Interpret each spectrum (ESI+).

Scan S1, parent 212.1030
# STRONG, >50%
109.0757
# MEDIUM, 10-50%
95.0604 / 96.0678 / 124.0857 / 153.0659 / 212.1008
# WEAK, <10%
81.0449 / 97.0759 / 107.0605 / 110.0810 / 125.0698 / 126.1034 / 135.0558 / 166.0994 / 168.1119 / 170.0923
[M+H]+ of C9H13N3O3, probably N-Acetyl-3-methylhistidine, CC(=O)NC(Cc1cncn1C)C(=O)O. Class: Carboxylic acids and derivatives. Retention time: 14 s.
Candidates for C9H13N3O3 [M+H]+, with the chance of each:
N-Acetyl-3-methylhistidine, CC(=O)NC(Cc1cncn1C)C(=O)O 0.78
N-Acetyl-1-methyl-histidine, CC(=O)NC(Cc1cn(C)cn1)C(=O)O 0.03
something else 0.19

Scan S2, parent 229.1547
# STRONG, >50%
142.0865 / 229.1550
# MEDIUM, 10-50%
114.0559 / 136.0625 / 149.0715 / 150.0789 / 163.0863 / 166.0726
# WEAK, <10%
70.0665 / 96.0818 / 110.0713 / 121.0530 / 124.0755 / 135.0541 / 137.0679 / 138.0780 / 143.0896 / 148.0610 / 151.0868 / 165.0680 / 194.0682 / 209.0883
Ion C11H21N2O3+, likely [M+H]+ of C11H20N2O3; structure open. Retention time: 24 s.

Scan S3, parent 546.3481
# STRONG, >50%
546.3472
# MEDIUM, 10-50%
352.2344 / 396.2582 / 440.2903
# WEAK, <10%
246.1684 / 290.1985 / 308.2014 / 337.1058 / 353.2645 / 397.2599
Ion C24H52NO12+, likely [M+H]+ of C24H51NO12; structure open. A better scan would help confirm this. Retention time: 190 s.

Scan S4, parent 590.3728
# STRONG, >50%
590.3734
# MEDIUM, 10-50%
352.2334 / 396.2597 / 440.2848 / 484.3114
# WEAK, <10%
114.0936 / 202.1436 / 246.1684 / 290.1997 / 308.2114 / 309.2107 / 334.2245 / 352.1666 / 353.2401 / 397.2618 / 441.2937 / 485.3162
Ion formula probably C26H56NO13+. Retention time: 199 s.
Candidates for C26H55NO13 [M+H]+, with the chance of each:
OCCOCCOCCOCCOCCOCCNCCOCCOCCOCCOCCOCCOCCO 0.15
OCCOCCOCCOCCOCCN(CCOCCOCCOCCO)CCOCCOCCOCCO (in silico) 0.09
something else 0.76

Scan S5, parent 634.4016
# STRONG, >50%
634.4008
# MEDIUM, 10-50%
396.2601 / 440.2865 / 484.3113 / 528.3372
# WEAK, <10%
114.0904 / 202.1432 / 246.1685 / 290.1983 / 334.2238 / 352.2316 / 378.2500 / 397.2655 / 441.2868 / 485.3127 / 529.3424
Ion formula probably C28H60NO14+. Retention time: 205 s.

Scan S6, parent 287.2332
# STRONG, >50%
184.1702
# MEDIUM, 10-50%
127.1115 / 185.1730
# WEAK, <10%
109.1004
[M+H]+ of C15H30N2O3, probably carboxymethyl-dimethyl-[3-(octanoylamino)propyl]azanium, CCCCCCCC(=O)NCCC[N+](C)(C)CC(=O)[O-]. Retention time: 252 s.
Candidates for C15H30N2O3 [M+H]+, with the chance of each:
carboxymethyl-dimethyl-[3-(octanoylamino)propyl]azanium, CCCCCCCC(=O)NCCC[N+](C)(C)CC(=O)[O-] 0.82
something else 0.18

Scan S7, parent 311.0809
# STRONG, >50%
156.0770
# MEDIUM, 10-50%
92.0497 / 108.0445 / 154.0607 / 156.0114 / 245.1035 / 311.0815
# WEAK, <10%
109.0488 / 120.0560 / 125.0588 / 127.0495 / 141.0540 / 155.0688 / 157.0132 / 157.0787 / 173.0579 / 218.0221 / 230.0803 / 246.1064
[M+H]+ of C12H14N4O4S, probably Sulfadimethoxine, COc1cc(NS(=O)(=O)c2ccc(N)cc2)nc(OC)n1. Class: Benzene and substituted derivatives. Retention time: 261 s.
Candidates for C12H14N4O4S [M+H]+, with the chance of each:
Sulfadimethoxine, COc1cc(NS(=O)(=O)c2ccc(N)cc2)nc(OC)n1 0.79
sulphamoprine, COc1cc(OC)nc(NS(=O)(=O)c2ccc(N)cc2)n1 0.09
Sulfadoxine, COc1ncnc(NS(=O)(=O)c2ccc(N)cc2)c1OC 0.05
something else 0.07

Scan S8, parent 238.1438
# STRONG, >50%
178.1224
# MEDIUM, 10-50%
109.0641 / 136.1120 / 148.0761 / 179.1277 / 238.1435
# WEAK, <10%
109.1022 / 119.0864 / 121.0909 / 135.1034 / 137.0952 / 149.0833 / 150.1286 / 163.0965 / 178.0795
Losses from the precursor: C2H4O2 to 178.1224. Ion C13H20NO3+, likely [M+H]+ of C13H19NO3; structure open. Retention time: 325 s.

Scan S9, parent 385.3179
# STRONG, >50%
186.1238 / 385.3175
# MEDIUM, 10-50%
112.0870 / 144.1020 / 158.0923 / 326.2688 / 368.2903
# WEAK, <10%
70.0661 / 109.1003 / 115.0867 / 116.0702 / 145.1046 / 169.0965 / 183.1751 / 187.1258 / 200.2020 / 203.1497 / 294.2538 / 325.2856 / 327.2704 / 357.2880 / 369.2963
Losses from the precursor: NH3 to 368.2903. [M+H]+ of C20H40N4O3; probably Ethyl lauroyl arginate, CCCCCCCCCCCC(=O)NC(CCCN=C(N)N)C(=O)OCC or a near isomer. Class: Carboxylic acids and derivatives. Retention time: 370 s.
Candidates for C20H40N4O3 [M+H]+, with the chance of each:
Ethyl lauroyl arginate, CCCCCCCCCCCC(=O)NC(CCCN=C(N)N)C(=O)OCC 0.79
something else 0.21

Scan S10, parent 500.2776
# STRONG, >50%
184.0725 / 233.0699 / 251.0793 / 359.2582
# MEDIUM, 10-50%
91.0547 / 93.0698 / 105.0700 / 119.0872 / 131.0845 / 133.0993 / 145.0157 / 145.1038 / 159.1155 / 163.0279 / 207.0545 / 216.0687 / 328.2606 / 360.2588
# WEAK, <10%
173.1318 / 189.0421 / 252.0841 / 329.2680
Losses from the precursor: C2H8NO4P to 359.2582. The ion is C25H43NO7P+. Retention time: 392 s.

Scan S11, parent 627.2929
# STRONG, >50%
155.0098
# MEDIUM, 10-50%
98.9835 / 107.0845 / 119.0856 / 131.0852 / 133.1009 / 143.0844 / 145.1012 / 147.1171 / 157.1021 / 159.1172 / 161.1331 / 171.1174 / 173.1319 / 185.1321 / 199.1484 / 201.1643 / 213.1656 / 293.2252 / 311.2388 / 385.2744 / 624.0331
By mass alone: 171.1174 C13H15+, 159.1172 C12H15+, 145.1012 C11H13+, 131.0852 C10H11+, 119.0856 C9H11+. Retention time: 397 s.

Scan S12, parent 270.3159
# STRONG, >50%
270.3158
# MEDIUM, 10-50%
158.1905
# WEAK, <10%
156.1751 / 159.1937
[M]+ of C18H40N, probably Dimethyldioctylammonium, CCCCCCCC[N+](C)(C)CCCCCCCC. Class: Organonitrogen compounds. Retention time: 403 s.
Candidates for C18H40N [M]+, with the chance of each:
Dimethyldioctylammonium, CCCCCCCC[N+](C)(C)CCCCCCCC 0.83
something else 0.17

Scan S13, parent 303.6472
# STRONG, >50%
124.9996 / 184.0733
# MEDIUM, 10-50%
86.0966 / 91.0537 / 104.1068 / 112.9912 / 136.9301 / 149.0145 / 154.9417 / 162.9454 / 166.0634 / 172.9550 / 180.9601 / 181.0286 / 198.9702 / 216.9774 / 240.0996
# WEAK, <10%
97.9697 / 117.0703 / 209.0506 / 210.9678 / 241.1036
By mass alone: 91.0537 C7H7+, 86.0966 C5H12N+. Commonly read as 91.0537 (benzyl or tropylium), though other structures fit. Retention time: 406 s.

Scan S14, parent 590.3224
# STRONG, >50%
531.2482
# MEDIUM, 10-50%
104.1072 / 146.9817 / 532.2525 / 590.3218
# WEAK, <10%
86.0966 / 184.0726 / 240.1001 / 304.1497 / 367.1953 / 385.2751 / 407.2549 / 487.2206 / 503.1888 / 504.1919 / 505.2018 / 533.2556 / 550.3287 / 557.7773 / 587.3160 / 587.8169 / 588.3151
Losses from the precursor: C3H9N to 531.2482. A weak lead: LPC 22:6, C30H50NO7P, [M+Na]+. Retention time: 411 s.

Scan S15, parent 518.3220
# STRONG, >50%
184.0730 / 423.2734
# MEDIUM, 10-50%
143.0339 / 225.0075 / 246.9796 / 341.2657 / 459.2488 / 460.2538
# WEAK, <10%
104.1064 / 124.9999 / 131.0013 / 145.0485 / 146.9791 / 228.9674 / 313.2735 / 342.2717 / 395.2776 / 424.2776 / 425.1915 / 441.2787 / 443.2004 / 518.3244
Losses from the precursor: C3H9N to 459.2488. Ion formula probably C24H50NNaO7P+. Class: Glycerophospholipids. Retention time: 423 s.

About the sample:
Source given for the study: food metagenome
MS platform: maXis
Preparation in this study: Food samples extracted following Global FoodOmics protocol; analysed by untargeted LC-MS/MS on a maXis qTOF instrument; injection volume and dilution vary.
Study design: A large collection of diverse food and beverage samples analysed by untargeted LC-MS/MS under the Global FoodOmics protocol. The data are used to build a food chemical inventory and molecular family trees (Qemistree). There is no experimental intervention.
This injection: material: cod
Study: GFOP - subsets - Qemistree
Tags: food, global foodomics
